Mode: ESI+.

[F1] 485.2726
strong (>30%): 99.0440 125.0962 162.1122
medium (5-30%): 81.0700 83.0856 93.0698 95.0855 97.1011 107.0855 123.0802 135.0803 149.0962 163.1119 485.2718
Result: Fragments with one fitting formula: 162.1122 C7H16NO3+, 125.0962 C8H13O+, 99.0440 C5H7O2+. Elutes at 311 s.

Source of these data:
Organism: Homo sapiens
Acquired on: Q Exactive
Treatment: sleep restriction/sleep loss
Extract: ethanol-water (9:1)
Method: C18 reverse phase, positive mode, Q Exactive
Material: stool
Time: visit 2
Data set: ONR Primary - Stool
Keywords: metabolomics, GNPS, Humans, Sleep
